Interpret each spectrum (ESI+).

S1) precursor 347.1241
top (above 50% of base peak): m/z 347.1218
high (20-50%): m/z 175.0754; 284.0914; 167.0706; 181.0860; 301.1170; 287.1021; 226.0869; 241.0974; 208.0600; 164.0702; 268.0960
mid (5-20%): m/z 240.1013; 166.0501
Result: Assigned ions: 284.0914 C16H14NO4+, 175.0754 C11H11O2+, 167.0706 C9H11O3+. C17H19N2O6+; most likely C17H18N2O6 as [M+H]+. No structure assigned. (p = 0.90). Retention time: 151 s.
Structure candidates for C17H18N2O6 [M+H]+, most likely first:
  Miraxanthin V, O=C(O)C1=CC(=CC=NCCc2ccc(O)c(O)c2)CC(C(=O)O)N1, p=12%
  other, p=88%

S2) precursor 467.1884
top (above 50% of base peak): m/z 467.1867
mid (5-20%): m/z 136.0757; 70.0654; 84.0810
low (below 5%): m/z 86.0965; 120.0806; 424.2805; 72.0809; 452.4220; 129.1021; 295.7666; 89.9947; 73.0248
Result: Tentative formulas, best first: C19H27N6O8+ (score 0.12, explains 75%). Small ions: 136.0757 C8H10NO+, 120.0806 C8H10N+, 86.0965 C5H12N+, 84.0810 C5H10N+, 70.0654 C4H8N+. Possible markers: 136.0757 (tyrosine immonium), 120.0806 (phenylalanine immonium), 86.0965 (leucine or isoleucine immonium). Retention time: 155 s.

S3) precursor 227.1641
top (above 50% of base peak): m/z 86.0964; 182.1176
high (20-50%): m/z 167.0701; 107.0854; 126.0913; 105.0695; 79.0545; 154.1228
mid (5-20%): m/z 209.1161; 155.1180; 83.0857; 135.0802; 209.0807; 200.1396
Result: Small ions: 155.1180 C8H15N2O+, 154.1228 C9H16NO+, 107.0854 C8H11+, 83.0857 C6H11+, 79.0545 C6H7+. Retention time: 164 s.

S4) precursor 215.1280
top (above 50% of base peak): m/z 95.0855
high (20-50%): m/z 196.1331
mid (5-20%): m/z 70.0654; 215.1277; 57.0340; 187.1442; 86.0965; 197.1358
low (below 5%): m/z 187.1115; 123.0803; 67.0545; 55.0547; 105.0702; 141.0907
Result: Small ions: 95.0855 C7H11+, 86.0965 C5H12N+, 70.0654 C4H8N+, 57.0340 C3H5O+. Possible markers: 70.0654 (proline immonium). Retention time: 153 s.

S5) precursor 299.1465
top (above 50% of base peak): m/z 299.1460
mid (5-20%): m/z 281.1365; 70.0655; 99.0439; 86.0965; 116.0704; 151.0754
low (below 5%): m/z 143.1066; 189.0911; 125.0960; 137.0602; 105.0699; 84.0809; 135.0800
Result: Precursor loses H2O to 281.1365. Small ions: 143.1066 C8H15O2+, 116.0704 C5H10NO2+, 99.0439 C5H7O2+, 86.0965 C5H12N+, 70.0655 C4H8N+. Possible markers: 86.0965 (leucine or isoleucine immonium), 70.0655 (proline immonium). Retention time: 165 s.

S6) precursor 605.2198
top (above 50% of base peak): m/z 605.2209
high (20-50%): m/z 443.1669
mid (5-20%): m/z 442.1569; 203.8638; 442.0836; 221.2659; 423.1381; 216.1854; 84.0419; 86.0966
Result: Precursor loses C6H10O5 to 443.1669. Small ions: 86.0966 C5H12N+. Possible markers: 86.0966 (leucine or isoleucine immonium). Retention time: 152 s.

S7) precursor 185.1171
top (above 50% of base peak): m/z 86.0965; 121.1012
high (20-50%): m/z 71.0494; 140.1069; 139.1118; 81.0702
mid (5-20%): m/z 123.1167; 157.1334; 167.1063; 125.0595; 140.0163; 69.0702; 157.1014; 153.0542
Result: Precursor loses H2O to 167.1063, CH2O2 to 139.1118, CH2O2 + H2O to 121.1012. Small ions: 140.1069 C8H14NO+, 139.1118 C9H15O+, 121.1012 C9H13+, 81.0702 C6H9+, 71.0494 C4H7O+. Retention time: 154 s.

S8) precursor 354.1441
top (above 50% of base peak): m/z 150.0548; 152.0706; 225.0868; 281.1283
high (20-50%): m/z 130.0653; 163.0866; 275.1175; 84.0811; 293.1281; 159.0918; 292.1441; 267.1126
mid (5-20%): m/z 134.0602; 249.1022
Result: Assigned ions: 225.0868 C10H13N2O4+, 152.0706 C8H10NO2+, 150.0548 C8H8NO2+. C19H20N3O4+; most likely C19H19N3O4 as [M+H]+. No structure assigned. (p = 0.86). Retention time: 153 s.
Structure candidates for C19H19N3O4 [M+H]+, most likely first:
  Cc1ncc(CO)c(C2NC(C(=O)O)Cc3c2[nH]c2ccccc32)c1O, p=46%
  Cc1ncc(CO)c(C=NC(Cc2c[nH]c3ccccc23)C(=O)O)c1O, p=9%
  O=C(O)C1=CC(=CC=NC(Cc2c[nH]c3ccccc23)C(=O)O)CCN1, p=3%
  other, p=42%

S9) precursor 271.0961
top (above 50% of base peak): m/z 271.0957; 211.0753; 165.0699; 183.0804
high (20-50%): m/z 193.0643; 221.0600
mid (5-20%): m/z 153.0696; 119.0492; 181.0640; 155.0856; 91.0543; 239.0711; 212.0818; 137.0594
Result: Tentatively COc1cc(C=Cc2ccc(O)c(C=O)c2)ccc1O or a related isomer (C16H14O4, [M+H]+). Likely class: Stilbenes. (p = 0.50). Retention time: 158 s.
Structure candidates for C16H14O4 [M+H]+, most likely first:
  COc1cc(C=Cc2ccc(O)c(C=O)c2)ccc1O, p=12%
  COc1cc(C=Cc2ccc(O)cc2)cc(C=O)c1O (in silico), p=5%
  other, p=83%

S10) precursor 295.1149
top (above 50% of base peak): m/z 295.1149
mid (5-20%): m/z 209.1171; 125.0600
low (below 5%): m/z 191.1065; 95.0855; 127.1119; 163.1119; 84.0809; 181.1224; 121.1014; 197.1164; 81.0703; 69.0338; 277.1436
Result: Small ions: 163.1119 C11H15O+, 127.1119 C8H15O+, 125.0600 C7H9O2+, 95.0855 C7H11+, 84.0809 C5H10N+. Possible markers: 84.0809 (lysine or pipecolate immonium). Retention time: 161 s.

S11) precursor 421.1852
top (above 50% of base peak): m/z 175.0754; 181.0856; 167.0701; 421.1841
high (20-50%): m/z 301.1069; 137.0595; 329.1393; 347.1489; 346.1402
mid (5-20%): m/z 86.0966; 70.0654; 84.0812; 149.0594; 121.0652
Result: Small ions: 121.0652 C8H9O+, 86.0966 C5H12N+, 84.0812 C5H10N+, 70.0654 C4H8N+. Possible markers: 86.0966 (leucine or isoleucine immonium). Retention time: 162 s.

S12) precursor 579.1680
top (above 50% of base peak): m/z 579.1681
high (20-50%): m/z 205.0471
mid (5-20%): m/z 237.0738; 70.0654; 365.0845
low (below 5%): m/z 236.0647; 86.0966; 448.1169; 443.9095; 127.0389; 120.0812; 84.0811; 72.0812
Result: Small ions: 127.0389 C6H7O3+, 120.0812 C8H10N+, 86.0966 C5H12N+, 84.0811 C5H10N+, 70.0654 C4H8N+. Possible markers: 70.0654 (proline immonium). Retention time: 157 s.

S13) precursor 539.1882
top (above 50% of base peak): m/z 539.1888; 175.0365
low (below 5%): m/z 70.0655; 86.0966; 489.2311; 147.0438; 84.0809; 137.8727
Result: Small ions: 70.0655 C4H8N+. Retention time: 159 s.

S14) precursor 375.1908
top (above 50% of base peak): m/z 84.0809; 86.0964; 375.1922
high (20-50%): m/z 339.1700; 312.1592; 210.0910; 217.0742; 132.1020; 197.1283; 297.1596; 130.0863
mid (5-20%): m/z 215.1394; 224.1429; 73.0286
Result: C20H27N2O5+; most likely C20H26N2O5 as [M+H]+. No structure assigned. A better scan would help confirm this. (p = 0.77). Retention time: 165 s.

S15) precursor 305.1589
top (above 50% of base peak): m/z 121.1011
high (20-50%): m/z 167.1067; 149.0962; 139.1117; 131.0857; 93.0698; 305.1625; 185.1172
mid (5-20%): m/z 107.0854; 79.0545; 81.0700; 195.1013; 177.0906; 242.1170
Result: C14H25O7+; most likely C14H24O7 as [M+H]+. No structure assigned. (p = 0.78). Retention time: 160 s.

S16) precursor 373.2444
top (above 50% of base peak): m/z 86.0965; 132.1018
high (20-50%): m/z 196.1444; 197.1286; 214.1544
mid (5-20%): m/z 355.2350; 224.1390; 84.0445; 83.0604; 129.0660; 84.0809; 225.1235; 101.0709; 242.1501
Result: Peaks explained: 132.1018 C6H14NO2+, 86.0965 C5H12N+. Tentatively Gln-Leu-Ile, CCC(C)C(NC(=O)C(CC(C)C)NC(=O)C(N)CCC(N)=O)C(=O)O or a related isomer (C17H32N4O5, [M+H]+). (p = 0.52). Retention time: 161 s.
Structure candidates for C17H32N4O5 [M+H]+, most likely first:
  Gln-Ile-Leu, CCC(C)C(NC(=O)C(N)CCC(N)=O)C(=O)NC(CC(C)C)C(=O)O, p=8%
  Gln-Leu-Ile, CCC(C)C(NC(=O)C(CC(C)C)NC(=O)C(N)CCC(N)=O)C(=O)O, p=5%
  Gln-Leu-Leu, CC(C)CC(NC(=O)C(CC(C)C)NC(=O)C(N)CCC(N)=O)C(=O)O, p=5%
  other, p=82%

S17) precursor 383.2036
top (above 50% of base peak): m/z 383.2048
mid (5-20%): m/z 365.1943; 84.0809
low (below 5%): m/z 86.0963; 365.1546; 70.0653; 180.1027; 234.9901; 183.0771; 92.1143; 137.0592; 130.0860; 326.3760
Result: Tentative formulas, best first: C14H32N4O6P+ (score 0.23, explains 72%). Precursor loses H2O to 365.1943. Small ions: 130.0860 C6H12NO2+, 86.0963 C5H12N+, 84.0809 C5H10N+, 70.0653 C4H8N+. Possible markers: 86.0963 (leucine or isoleucine immonium), 84.0809 (lysine or pipecolate immonium), 70.0653 (proline immonium). Retention time: 155 s.

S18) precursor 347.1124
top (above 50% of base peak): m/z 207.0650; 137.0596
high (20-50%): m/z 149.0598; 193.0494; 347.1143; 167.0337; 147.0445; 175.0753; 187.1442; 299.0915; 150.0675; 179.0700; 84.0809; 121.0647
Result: Small ions: 121.0647 C8H9O+, 84.0809 C5H10N+. Possible markers: 84.0809 (lysine or pipecolate immonium). Retention time: 155 s.

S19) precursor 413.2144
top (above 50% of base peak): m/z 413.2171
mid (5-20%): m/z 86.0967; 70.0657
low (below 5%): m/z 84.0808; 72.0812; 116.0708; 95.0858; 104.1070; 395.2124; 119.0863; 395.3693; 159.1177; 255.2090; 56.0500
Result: Small ions: 116.0708 C5H10NO2+, 86.0967 C5H12N+, 84.0808 C5H10N+, 72.0812 C4H10N+, 70.0657 C4H8N+. Possible markers: 86.0967 (leucine or isoleucine immonium), 84.0808 (lysine or pipecolate immonium), 70.0657 (proline immonium). Retention time: 163 s.

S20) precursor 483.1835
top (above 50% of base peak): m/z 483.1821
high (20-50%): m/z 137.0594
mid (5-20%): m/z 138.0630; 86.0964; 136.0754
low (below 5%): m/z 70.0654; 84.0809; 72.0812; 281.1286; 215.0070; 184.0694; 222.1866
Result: Small ions: 136.0754 C8H10NO+, 86.0964 C5H12N+, 84.0809 C5H10N+, 72.0812 C4H10N+, 70.0654 C4H8N+. Possible markers: 136.0754 (tyrosine immonium), 86.0964 (leucine or isoleucine immonium), 84.0809 (lysine or pipecolate immonium). Retention time: 159 s.

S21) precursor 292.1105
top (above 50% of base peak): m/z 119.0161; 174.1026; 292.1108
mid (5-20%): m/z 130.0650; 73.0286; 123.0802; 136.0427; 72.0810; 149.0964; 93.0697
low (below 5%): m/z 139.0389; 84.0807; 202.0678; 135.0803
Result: Tentative composition C14H18N3O2S+. (p = 0.82). Retention time: 164 s.

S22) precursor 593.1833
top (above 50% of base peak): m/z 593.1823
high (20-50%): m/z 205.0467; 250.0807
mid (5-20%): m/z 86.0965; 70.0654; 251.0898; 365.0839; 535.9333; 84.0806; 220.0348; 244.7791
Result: Small ions: 86.0965 C5H12N+, 84.0806 C5H10N+, 70.0654 C4H8N+. Possible markers: 86.0965 (leucine or isoleucine immonium), 84.0806 (lysine or pipecolate immonium), 70.0654 (proline immonium). Retention time: 161 s.

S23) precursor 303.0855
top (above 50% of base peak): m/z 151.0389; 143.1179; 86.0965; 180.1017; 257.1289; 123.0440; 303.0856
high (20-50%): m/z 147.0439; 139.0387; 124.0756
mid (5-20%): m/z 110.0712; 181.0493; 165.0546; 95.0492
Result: Small ions: 143.1179 C7H15N2O+, 139.0387 C7H7O3+, 124.0756 C7H10NO+, 123.0440 C7H7O2+, 86.0965 C5H12N+. Possible markers: 86.0965 (leucine or isoleucine immonium). Retention time: 166 s.

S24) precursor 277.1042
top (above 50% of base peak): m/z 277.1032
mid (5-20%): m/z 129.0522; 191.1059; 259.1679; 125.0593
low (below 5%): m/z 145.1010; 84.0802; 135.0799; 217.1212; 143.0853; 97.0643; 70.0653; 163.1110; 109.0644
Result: Small ions: 145.1010 C11H13+, 125.0593 C7H9O2+, 109.0644 C7H9O+, 84.0802 C5H10N+, 70.0653 C4H8N+. Possible markers: 84.0802 (lysine or pipecolate immonium), 70.0653 (proline immonium). Retention time: 165 s.

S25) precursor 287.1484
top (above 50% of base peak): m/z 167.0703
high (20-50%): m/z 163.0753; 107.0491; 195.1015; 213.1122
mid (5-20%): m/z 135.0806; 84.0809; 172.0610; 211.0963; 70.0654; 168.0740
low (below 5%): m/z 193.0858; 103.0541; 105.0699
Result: [M+H]+ of C14H22O6; best candidate, uncertain: COc1cc(CCCO)cc(OC)c1OC(CO)CO. Likely class: Benzene and substituted derivatives. (p = 0.67). Retention time: 150 s.
Structure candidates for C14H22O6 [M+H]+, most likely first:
  COc1cc(CCCO)cc(OC)c1OC(CO)CO, p=67%
  other, p=33%

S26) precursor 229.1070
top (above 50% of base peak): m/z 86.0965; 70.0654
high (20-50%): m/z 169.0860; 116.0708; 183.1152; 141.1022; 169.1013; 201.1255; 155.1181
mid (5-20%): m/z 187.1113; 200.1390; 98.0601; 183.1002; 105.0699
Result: Precursor loses C2H4O2 to 169.0860. Small ions: 155.1181 C8H15N2O+, 105.0699 C8H9+, 98.0601 C5H8NO+, 86.0965 C5H12N+, 70.0654 C4H8N+. Possible markers: 86.0965 (leucine or isoleucine immonium), 70.0654 (proline immonium). Retention time: 157 s.

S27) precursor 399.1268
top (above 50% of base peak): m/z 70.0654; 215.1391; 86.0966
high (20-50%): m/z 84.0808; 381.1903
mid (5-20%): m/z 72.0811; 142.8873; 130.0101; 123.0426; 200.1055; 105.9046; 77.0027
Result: Tentative formulas, best first: C12H24N4O9P+ (score 0.13, explains 75%); C17H20N4NaO6+ (score 0.11, explains 75%). Small ions: 86.0966 C5H12N+, 84.0808 C5H10N+, 72.0811 C4H10N+, 70.0654 C4H8N+. Possible markers: 86.0966 (leucine or isoleucine immonium), 84.0808 (lysine or pipecolate immonium), 70.0654 (proline immonium). Retention time: 151 s.

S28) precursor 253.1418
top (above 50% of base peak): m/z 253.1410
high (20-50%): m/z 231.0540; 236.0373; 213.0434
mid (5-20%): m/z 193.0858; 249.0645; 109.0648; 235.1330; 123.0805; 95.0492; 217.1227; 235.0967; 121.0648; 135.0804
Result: Small ions: 135.0804 C9H11O+, 123.0805 C8H11O+, 121.0648 C8H9O+, 109.0648 C7H9O+, 95.0492 C6H7O+. Retention time: 163 s.

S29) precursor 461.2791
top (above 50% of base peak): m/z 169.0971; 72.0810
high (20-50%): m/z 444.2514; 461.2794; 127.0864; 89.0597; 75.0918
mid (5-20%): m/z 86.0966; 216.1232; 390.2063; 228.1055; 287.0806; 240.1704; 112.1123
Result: Fragment formulas: 390.2063 C25H28NO3+, 169.0971 C8H13N2O2+, 127.0864 C6H11N2O+, 86.0966 C5H12N+, 75.0918 C3H11N2+, 72.0810 C4H10N+. Tentative composition C29H37N2O3+. (p = 0.52). Retention time: 163 s.
Structure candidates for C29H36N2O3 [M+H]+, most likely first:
  COc1cccc(C(=Cc2cccc(OCCN(C)C)c2)c2cccc(OCCN(C)C)c2)c1, p=7%
  COc1ccc(C(=Cc2cccc(OCCN(C)C)c2)c2cccc(OCCN(C)C)c2)cc1, p=7%
  CN(C)CCOc1cccc(C=C(c2ccc(CO)cc2)c2cccc(OCCN(C)C)c2)c1, p=5%
  other, p=81%

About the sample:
Organism: Homo sapiens
Acquired on: Q Exactive
Run details: time: visit 1; method: C18 reverse phase, positive mode, Q Exactive; treatment: sleep restriction/sleep loss; extract: ethanol-water (9:1); material: stool
Title: ONR Primary - Stool
Keywords: metabolomics, GNPS, Humans, Sleep
